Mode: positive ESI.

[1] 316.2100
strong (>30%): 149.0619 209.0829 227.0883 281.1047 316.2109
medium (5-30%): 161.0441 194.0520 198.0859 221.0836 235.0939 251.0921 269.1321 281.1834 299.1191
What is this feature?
Ion formula probably C16H30NO5+. This scan alone may not settle the call. Much of the strong signal is not assigned to this ion. Retention 2.3 min.

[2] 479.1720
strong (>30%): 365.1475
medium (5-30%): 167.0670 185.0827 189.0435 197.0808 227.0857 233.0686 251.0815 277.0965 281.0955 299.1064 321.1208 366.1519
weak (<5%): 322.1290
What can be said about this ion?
Ion formula probably C20H31O13+. This scan alone may not settle the call. Retention 2.3 min.
Fragment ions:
185.0827 = C9H13O4+
197.0808 = C10H13O4+
227.0857 = C18H11+
321.1208 = C13H21O9+
365.1475 = C15H25O10+
Chance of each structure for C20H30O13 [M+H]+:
Kelampayoside A, COc1cc(OC2OC(COC3OCC(O)(CO)C3O)C(O)C(O)C2O)cc(OC)c1OC (0.10)
COc1cc(OC2OC(COC3OCC(O)C(O)C3O)C(O)C(O)C2O)cc(OC)c1OC (0.03)
none of these (0.87)

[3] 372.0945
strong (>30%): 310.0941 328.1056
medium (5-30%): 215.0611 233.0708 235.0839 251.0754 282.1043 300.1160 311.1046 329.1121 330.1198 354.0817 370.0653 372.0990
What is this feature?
Mass differences fit H2O to 354.0817, CO2 to 328.1056. Retention 3.3 min.

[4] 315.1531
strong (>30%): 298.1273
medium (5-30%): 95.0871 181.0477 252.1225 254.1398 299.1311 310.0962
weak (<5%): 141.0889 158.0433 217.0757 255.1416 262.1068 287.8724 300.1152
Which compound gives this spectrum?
Mass differences fit NH3 to 298.1273. Formula candidates: C14H23N2O6+, score 0.54. Assuming C14H23N2O6+: assigned ions: 298.1273 C14H20NO6+, 254.1398 C13H20NO4+, 252.1225 C13H18NO4+, 158.0433 C6H8NO4+, 95.0871 C7H11+. Retention 3.3 min.

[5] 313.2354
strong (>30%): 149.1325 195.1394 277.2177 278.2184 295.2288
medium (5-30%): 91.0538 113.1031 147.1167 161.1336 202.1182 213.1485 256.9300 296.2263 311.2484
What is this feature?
Ion formula probably C18H33O4+. Retention 4.2 min.
Fragment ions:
91.0538 = C7H7+
147.1167 = C11H15+
149.1325 = C11H17+
161.1336 = C12H17+
195.1394 = C12H19O2+
213.1485 = C12H21O3+
277.2177 = C18H29O2+ (2 H2O lost)
295.2288 = C18H31O3+ (H2O lost)

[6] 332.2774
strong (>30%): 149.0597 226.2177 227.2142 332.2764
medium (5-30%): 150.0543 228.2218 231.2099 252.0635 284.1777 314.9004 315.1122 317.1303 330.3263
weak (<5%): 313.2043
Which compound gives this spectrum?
Ion formula probably C18H38NO4+. This scan alone may not settle the call. Retention 5.4 min.

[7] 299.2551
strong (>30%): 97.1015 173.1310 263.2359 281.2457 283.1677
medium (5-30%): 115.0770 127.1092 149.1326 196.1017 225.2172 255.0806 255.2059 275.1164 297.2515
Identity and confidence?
Ion formula probably C18H35O3+. This scan alone may not settle the call. Much of the strong signal is not assigned to this ion. Retention 6.5 min.

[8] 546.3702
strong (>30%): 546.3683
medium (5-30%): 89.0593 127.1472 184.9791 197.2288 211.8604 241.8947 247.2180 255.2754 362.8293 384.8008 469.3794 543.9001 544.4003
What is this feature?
Fragments with one fitting formula: 127.1472 C9H19+, 89.0593 C4H9O2+. Often a marker: 89.0593 (polyethylene glycol unit); isomers are possible. Retention 8.6 min.

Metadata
Organism: Homo sapiens
MS platform: maXis
Study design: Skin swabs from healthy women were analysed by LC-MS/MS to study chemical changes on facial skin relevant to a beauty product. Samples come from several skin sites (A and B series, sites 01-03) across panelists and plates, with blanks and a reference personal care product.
Extract: ethanol-water 1:1
Clinical group: healthy
Material: facial skin swab
Method: C18 reverse phase, ESI positive, maXis
Data set: Shiseido skin samples
